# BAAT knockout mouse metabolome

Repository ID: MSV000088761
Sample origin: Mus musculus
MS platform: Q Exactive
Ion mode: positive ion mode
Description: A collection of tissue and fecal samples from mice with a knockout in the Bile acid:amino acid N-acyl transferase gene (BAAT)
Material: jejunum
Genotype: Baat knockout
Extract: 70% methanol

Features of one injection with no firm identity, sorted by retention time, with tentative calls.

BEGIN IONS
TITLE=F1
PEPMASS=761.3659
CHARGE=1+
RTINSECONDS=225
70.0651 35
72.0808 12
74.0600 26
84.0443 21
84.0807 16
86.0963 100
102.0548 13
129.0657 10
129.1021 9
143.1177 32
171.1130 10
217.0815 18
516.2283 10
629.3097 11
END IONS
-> C31H53N8O14+; most likely C31H52N8O14 as [M+H]+. No structure assigned.
Fragment ions: 70.0651 = C4H8N+; 72.0808 = C4H10N+; 74.0600 = C3H8NO+; 84.0443 = C4H6NO+; 84.0807 = C5H10N+; 86.0963 = C5H12N+; 102.0548 = C4H8NO2+; 129.0657 = C5H9N2O2+; 129.1021 = C6H13N2O+; 143.1177 = C7H15N2O+; 171.1130 = C8H15N2O2+; 217.0815 = C8H13N2O5+; 629.3097 = C22H45N8O13+

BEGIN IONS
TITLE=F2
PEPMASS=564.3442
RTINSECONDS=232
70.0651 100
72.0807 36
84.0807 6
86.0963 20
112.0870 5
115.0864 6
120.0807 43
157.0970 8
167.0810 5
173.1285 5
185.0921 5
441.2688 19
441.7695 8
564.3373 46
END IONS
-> By mass alone: 173.1285 C8H17N2O2+, 157.0970 C7H13N2O2+, 120.0807 C8H10N+, 115.0864 C5H11N2O+, 86.0963 C5H12N+, 84.0807 C5H10N+, 72.0807 C4H10N+, 70.0651 C4H8N+.

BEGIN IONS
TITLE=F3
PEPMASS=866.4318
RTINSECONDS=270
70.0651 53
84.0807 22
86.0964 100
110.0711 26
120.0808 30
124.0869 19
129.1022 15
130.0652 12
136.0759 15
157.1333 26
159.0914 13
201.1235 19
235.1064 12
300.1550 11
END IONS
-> By mass alone: 159.0914 C10H11N2+, 157.1333 C8H17N2O+, 136.0759 C8H10NO+, 130.0652 C9H8N+, 129.1022 C6H13N2O+, 124.0869 C6H10N3+, 120.0808 C8H10N+, 110.0711 C5H8N3+, 86.0964 C5H12N+, 84.0807 C5H10N+, 70.0651 C4H8N+.

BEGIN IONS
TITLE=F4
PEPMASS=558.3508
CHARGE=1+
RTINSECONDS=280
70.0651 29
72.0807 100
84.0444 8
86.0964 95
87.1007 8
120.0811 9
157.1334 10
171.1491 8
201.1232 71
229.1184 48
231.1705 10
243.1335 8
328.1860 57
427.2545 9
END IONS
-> C26H48N5O8+; most likely C26H47N5O8 as [M+H]+. No structure assigned. Likely class: Carboxylic acids and derivatives. A better scan would help confirm this.
Fragment ions: 70.0651 = C4H8N+; 72.0807 = C4H10N+; 84.0444 = C4H6NO+; 86.0964 = C5H12N+; 120.0811 = C8H10N+; 157.1334 = C8H17N2O+; 171.1491 = C9H19N2O+; 201.1232 = C9H17N2O3+; 229.1184 = C10H17N2O4+; 231.1705 = C11H23N2O3+; 243.1335 = C11H19N2O4+; 328.1860 = C15H26N3O5+; 427.2545 = C20H35N4O6+

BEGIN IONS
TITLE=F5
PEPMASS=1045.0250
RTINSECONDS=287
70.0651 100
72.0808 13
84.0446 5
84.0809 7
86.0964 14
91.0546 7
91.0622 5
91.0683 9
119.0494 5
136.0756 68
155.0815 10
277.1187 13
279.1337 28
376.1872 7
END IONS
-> By mass alone: 155.0815 C7H11N2O2+, 136.0756 C8H10NO+, 91.0546 C7H7+, 86.0964 C5H12N+, 84.0809 C5H10N+, 84.0446 C4H6NO+, 72.0808 C4H10N+, 70.0651 C4H8N+.

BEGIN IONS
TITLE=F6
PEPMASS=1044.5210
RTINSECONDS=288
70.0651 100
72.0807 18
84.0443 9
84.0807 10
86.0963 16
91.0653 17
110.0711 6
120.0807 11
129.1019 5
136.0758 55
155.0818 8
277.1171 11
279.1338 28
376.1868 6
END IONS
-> By mass alone: 155.0818 C7H11N2O2+, 136.0758 C8H10NO+, 120.0807 C8H10N+, 110.0711 C5H8N3+, 86.0963 C5H12N+, 84.0807 C5H10N+, 84.0443 C4H6NO+, 72.0807 C4H10N+, 70.0651 C4H8N+.

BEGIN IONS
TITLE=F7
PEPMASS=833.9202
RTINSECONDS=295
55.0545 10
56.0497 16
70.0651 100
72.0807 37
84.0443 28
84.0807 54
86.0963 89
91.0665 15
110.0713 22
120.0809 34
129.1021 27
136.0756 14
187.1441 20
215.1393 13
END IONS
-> By mass alone: 136.0756 C8H10NO+, 129.1021 C6H13N2O+, 120.0809 C8H10N+, 110.0713 C5H8N3+, 86.0963 C5H12N+, 84.0807 C5H10N+, 84.0443 C4H6NO+, 72.0807 C4H10N+, 70.0651 C4H8N+, 56.0497 C3H6N+, 55.0545 C4H7+.

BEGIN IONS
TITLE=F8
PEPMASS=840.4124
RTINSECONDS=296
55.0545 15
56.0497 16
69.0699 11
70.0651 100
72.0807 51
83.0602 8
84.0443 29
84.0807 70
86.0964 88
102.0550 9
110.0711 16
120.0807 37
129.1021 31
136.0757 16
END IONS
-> By mass alone: 136.0757 C8H10NO+, 129.1021 C6H13N2O+, 120.0807 C8H10N+, 110.0711 C5H8N3+, 102.0550 C4H8NO2+, 86.0964 C5H12N+, 84.0807 C5H10N+, 84.0443 C4H6NO+, 83.0602 C4H7N2+, 72.0807 C4H10N+, 70.0651 C4H8N+, 69.0699 C5H9+, 56.0497 C3H6N+, 55.0545 C4H7+.

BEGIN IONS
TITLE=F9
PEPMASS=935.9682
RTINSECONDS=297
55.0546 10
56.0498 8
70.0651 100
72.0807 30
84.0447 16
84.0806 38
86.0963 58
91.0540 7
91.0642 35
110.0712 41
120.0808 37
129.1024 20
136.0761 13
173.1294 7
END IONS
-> By mass alone: 136.0761 C8H10NO+, 129.1024 C6H13N2O+, 120.0808 C8H10N+, 110.0712 C5H8N3+, 91.0540 C7H7+, 86.0963 C5H12N+, 84.0806 C5H10N+, 84.0447 C4H6NO+, 72.0807 C4H10N+, 70.0651 C4H8N+, 56.0498 C3H6N+, 55.0546 C4H7+.

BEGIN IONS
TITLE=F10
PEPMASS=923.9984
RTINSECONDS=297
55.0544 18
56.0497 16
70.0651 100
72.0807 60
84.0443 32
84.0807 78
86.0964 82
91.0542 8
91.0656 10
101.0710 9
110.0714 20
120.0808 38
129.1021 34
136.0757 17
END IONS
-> By mass alone: 136.0757 C8H10NO+, 129.1021 C6H13N2O+, 120.0808 C8H10N+, 110.0714 C5H8N3+, 101.0710 C4H9N2O+, 91.0542 C7H7+, 86.0964 C5H12N+, 84.0807 C5H10N+, 84.0443 C4H6NO+, 72.0807 C4H10N+, 70.0651 C4H8N+, 56.0497 C3H6N+, 55.0544 C4H7+.

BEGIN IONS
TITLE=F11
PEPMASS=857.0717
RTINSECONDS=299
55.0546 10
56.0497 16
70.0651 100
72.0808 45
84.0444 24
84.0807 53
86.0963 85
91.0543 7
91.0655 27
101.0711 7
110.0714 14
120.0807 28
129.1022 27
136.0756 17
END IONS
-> By mass alone: 136.0756 C8H10NO+, 129.1022 C6H13N2O+, 120.0807 C8H10N+, 110.0714 C5H8N3+, 101.0711 C4H9N2O+, 91.0543 C7H7+, 86.0963 C5H12N+, 84.0807 C5H10N+, 84.0444 C4H6NO+, 72.0808 C4H10N+, 70.0651 C4H8N+, 56.0497 C3H6N+, 55.0546 C4H7+.

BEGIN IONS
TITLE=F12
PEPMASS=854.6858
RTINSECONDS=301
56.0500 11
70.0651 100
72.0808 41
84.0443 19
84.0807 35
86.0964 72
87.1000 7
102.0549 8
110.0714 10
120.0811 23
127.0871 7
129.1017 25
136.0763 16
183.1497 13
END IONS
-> By mass alone: 127.0871 C6H11N2O+, 120.0811 C8H10N+, 110.0714 C5H8N3+, 102.0549 C4H8NO2+, 86.0964 C5H12N+, 84.0807 C5H10N+, 84.0443 C4H6NO+, 72.0808 C4H10N+, 70.0651 C4H8N+, 56.0500 C3H6N+.

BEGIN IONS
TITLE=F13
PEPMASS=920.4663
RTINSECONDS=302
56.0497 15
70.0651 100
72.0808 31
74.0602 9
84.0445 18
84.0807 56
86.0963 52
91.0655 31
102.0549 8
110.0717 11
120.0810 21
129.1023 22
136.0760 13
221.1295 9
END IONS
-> By mass alone: 136.0760 C8H10NO+, 129.1023 C6H13N2O+, 120.0810 C8H10N+, 102.0549 C4H8NO2+, 86.0963 C5H12N+, 84.0807 C5H10N+, 84.0445 C4H6NO+, 74.0602 C3H8NO+, 72.0808 C4H10N+, 70.0651 C4H8N+, 56.0497 C3H6N+.

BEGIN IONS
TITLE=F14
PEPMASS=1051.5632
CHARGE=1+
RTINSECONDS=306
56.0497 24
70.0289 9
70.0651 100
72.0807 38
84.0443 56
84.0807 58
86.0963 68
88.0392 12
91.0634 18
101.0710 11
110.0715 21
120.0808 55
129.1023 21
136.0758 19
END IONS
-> By mass alone: 136.0758 C8H10NO+, 129.1023 C6H13N2O+, 120.0808 C8H10N+, 110.0715 C5H8N3+, 101.0710 C4H9N2O+, 88.0392 C3H6NO2+, 86.0963 C5H12N+, 84.0807 C5H10N+, 84.0443 C4H6NO+, 72.0807 C4H10N+, 70.0651 C4H8N+, 70.0289 C3H4NO+, 56.0497 C3H6N+.

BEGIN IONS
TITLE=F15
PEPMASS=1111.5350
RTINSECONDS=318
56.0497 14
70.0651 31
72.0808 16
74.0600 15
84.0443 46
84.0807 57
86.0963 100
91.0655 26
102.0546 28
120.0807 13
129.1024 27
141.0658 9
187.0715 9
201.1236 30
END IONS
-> By mass alone: 141.0658 C6H9N2O2+, 129.1024 C6H13N2O+, 120.0807 C8H10N+, 102.0546 C4H8NO2+, 86.0963 C5H12N+, 84.0807 C5H10N+, 84.0443 C4H6NO+, 74.0600 C3H8NO+, 72.0808 C4H10N+, 70.0651 C4H8N+, 56.0497 C3H6N+.

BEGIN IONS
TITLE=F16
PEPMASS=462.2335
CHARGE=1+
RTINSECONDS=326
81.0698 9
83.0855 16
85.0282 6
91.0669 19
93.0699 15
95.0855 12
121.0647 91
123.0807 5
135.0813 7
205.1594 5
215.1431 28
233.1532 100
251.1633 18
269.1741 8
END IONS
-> C21H36NO10+; most likely C21H32O10 as [M+NH4]+. No structure assigned.
Fragment ions: 81.0698 = C6H9+; 83.0855 = C6H11+; 85.0282 = C4H5O2+; 93.0699 = C7H9+; 95.0855 = C7H11+; 121.0647 = C8H9O+; 123.0807 = C8H11O+; 205.1594 = C14H21O+; 215.1431 = C15H19O+; 233.1532 = C15H21O2+; 251.1633 = C15H23O3+; 269.1741 = C15H25O4+

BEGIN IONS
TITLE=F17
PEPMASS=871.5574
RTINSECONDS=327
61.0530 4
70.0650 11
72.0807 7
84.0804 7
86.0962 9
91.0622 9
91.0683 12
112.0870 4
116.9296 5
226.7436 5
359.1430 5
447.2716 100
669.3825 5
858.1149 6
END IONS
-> By mass alone: 86.0962 C5H12N+, 84.0804 C5H10N+, 72.0807 C4H10N+, 70.0650 C4H8N+.

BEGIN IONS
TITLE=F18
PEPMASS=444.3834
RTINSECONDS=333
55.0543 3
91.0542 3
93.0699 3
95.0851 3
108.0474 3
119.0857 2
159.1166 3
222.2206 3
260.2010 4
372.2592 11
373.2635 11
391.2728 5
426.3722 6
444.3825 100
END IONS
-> Tentative composition C29H50NO2+.
Fragment ions: 55.0543 = C4H7+; 91.0542 = C7H7+; 93.0699 = C7H9+; 95.0851 = C7H11+; 119.0857 = C9H11+; 159.1166 = C12H15+; 222.2206 = C15H28N+; 260.2010 = C17H26NO+; 426.3722 = C29H48NO+ (H2O lost); 444.3825 = C29H50NO2+ (precursor)

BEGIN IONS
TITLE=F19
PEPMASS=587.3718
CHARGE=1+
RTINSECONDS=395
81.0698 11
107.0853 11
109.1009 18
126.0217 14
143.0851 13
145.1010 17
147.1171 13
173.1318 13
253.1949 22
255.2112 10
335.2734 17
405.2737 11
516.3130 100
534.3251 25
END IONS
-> C30H55N2O7S+; most likely C30H51NO7S as [M+NH4]+. No structure assigned. Likely class: Steroids and steroid derivatives.
Fragment ions: 81.0698 = C6H9+; 107.0853 = C8H11+; 109.1009 = C8H13+; 126.0217 = C2H8NO3S+; 143.0851 = C11H11+; 145.1010 = C11H13+; 147.1171 = C11H15+; 173.1318 = C13H17+; 253.1949 = C19H25+; 255.2112 = C19H27+; 335.2734 = C17H39N2O2S+; 405.2737 = C23H37N2O4+; 516.3130 = C30H46NO4S+ (H9NO3 lost); 534.3251 = C30H48NO5S+ (2 H2O + NH3 lost)
